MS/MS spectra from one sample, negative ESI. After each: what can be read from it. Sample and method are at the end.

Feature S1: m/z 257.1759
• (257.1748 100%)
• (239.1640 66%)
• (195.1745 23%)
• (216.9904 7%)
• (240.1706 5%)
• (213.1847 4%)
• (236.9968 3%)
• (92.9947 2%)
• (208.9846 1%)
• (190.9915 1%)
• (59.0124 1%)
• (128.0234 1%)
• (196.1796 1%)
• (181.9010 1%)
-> Tentatively Tetradecanedioic acid, O=C(O)CCCCCCCCCCCCC(=O)O or a related isomer (C14H26O4, [M-H]-). tR 14.8 min. CE 30.
Ranked candidates for C14H26O4 [M-H]-: Tetradecanedioic acid, O=C(O)CCCCCCCCCCCCC(=O)O: 0.65; 3,8-dimethyldodecanedioic acid, CC(CCCCC(C)CC(=O)O)CCCC(=O)O: 0.04; other: 0.31
Annotated peaks: 195.1745 C13H23O- (loss of CH2O3); 213.1847 C13H25O2- (loss of CO2); 239.1640 C14H23O3- (loss of H2O); 257.1748 C14H25O4- precursor

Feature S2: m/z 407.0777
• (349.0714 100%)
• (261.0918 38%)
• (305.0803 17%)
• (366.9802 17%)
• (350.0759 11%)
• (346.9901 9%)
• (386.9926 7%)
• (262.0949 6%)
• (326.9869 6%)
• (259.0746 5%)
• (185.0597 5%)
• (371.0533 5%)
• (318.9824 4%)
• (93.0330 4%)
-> Likely formula C22H16O8 ([M-H]-, ion C22H15O8-). tR 14.5 min. CE 30.

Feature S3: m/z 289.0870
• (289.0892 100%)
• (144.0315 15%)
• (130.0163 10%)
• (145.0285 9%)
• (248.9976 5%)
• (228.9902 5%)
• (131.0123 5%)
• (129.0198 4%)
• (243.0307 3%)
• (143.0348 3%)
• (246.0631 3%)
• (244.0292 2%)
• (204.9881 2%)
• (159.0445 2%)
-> Ranked ion formulas (unconfirmed): C14H14ClN4O- (score 0.14, explains 57%). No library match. tR 14.5 min. CE 30.

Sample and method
Organism: Homo sapiens
Instrument: Agilent 6545 QTOF
Sample metadata: material: breast cancer cells; strain: MDA-MB-231; genotype: KDM2B knockdown (shKDM2B); extract: 80% methanol; chromatography: Reversed phase; Agilent InfityLab Poroshell 120 SB-C18 (100 x 2.1mm, 2.7um)
Data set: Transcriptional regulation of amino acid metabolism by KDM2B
